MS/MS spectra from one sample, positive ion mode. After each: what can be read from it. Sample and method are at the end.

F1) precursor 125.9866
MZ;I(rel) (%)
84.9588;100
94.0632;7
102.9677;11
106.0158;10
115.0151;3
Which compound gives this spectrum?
Likely calcium adduct ion: CaC3H4NO2+. This scan alone may not settle the call. (p = 0.72). It comes off at 59 s.

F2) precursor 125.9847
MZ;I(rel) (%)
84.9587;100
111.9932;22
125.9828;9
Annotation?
Reads as inorganic or metal-containing ion. (p = 0.80). It comes off at 69 s.

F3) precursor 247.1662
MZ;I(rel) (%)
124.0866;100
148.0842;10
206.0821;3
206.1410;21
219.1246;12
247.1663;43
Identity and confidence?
Tentative composition C12H19N6+. This scan alone may not settle the call. (p = 0.73). It comes off at 323 s.

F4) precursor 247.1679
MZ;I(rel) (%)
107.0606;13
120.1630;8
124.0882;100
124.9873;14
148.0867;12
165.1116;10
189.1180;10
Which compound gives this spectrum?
Tentative composition C16H23O2+. This scan alone may not settle the call. (p = 0.87). It comes off at 351 s.

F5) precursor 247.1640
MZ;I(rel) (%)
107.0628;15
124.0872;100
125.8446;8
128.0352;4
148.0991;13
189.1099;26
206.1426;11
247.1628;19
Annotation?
Possibly a dimer of the ion at 124.0872. Formula: undetermined. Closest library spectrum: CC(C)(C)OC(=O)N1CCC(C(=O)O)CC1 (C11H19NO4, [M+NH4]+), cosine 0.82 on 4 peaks; too weak to name it. It comes off at 353 s.

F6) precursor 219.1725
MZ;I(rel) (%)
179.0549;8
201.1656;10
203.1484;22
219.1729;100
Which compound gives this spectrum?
Tentative composition C15H23O+. This scan alone may not settle the call. It comes off at 364 s.

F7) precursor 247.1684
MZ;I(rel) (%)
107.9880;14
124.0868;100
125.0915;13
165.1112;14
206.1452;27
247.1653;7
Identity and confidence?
Tentative composition C12H19N6+. This scan alone may not settle the call. (p = 0.69). It comes off at 367 s.

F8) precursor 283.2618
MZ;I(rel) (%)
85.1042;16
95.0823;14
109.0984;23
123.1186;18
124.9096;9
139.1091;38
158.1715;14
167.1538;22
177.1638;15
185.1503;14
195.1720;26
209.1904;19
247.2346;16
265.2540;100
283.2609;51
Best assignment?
A weak lead: FA 18:1, C18H34O2, [M+H]+. It comes off at 380 s.

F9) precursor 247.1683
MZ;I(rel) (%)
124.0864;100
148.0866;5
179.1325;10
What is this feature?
Tentative composition C12H19N6+. This scan alone may not settle the call. (p = 0.66). It comes off at 392 s.

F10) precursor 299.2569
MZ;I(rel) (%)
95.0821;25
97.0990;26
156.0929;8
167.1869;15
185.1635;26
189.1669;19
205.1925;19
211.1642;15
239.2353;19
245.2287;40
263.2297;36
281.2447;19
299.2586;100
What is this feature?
Precursor loses H2O to 281.2447, C2H4O2 to 239.2353. Ion C18H35O3+, likely [M+H]+ of C18H34O3; structure open. Some main peaks are unassigned, so the spectrum may be mixed. It comes off at 399 s.

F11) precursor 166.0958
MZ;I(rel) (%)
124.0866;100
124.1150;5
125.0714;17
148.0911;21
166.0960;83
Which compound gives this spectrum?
Ion C8H12N3O+, likely [M+H]+ of C8H11N3O; structure open. (p = 0.86). It comes off at 403 s.
Possible structures for C8H11N3O [M+H]+ (probability): N-(2,4-diaminophenyl)acetamide, CC(=O)Nc1ccc(N)cc1N 6%; CC(=O)Nc1cc(C)cc(N)n1 (in silico) 4%; CC(=O)Nc1ccc(C)c(N)n1 (in silico) 3%; CC(=O)Nc1nc(N)ccc1C (in silico) 3%; not listed 84%

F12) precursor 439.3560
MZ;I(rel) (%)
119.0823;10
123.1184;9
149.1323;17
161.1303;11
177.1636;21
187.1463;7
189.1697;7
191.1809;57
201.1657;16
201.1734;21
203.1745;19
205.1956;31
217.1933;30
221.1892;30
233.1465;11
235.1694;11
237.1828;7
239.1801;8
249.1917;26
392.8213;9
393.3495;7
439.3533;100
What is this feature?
Precursor loses CH2O2 to 393.3495. Ion formula C30H47O2+; adduct and structure open. It comes off at 425 s.

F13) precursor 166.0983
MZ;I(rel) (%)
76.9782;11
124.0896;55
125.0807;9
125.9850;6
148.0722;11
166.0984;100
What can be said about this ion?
Tentative composition C8H12N3O+. This scan alone may not settle the call. It comes off at 449 s.

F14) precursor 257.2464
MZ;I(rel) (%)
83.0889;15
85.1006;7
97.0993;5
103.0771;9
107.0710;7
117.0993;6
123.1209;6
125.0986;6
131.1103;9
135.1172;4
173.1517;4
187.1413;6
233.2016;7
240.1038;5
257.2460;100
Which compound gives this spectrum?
Ion C16H33O2+, likely [M+H]+ of C16H32O2; structure open. It comes off at 452 s.

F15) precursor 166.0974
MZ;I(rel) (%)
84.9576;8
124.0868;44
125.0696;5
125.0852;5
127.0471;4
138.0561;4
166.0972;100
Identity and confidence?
Precursor loses C2H2O to 124.0868. Ion C8H12N3O+, likely [M+H]+ of C8H11N3O; structure open. This scan alone may not settle the call. (p = 0.86). It comes off at 457 s.

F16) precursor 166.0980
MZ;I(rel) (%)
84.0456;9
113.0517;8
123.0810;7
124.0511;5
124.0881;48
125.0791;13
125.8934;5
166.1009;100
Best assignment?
Precursor loses C2H2O to 124.0881, C3H6 to 124.0511. Low-mass fragments fit 123.0810 C8H11O+. Formula: undetermined. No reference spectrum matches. It comes off at 460 s.

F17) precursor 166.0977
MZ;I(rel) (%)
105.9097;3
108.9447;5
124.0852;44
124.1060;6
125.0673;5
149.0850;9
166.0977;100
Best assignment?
Tentative composition C8H12N3O+. This scan alone may not settle the call. It comes off at 481 s.

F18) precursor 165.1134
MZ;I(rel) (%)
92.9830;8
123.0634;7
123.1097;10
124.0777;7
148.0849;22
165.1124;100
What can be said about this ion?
Tentative composition C8H13N4+. This scan alone may not settle the call. It comes off at 560 s.

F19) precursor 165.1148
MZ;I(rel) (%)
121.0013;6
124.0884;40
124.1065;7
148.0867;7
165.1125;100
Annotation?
Tentative composition C8H13N4+. This scan alone may not settle the call. It comes off at 564 s.

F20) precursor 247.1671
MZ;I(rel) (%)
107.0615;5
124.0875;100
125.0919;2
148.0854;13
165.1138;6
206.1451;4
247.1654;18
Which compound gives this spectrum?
Tentative composition C12H19N6+. This scan alone may not settle the call. (p = 0.72). It comes off at 570 s.

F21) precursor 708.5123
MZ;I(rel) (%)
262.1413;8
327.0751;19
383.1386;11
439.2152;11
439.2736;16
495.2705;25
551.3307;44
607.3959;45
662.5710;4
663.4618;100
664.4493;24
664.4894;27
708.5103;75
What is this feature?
Ranked ion formulas (unconfirmed): C37H75NO9P+ 0.13. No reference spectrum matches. It comes off at 608 s.

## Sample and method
Source: Rosmarinus officinalis
Instrument: Maxis II qTOF
Sample: material: leaf; method: Maxis II qTOF; setting: plant zone 3
Data set: Rosmarinus officinalis - Rosemary plant - 3D molecular cartography
Keywords: Rosmary, 3d molecular cartography
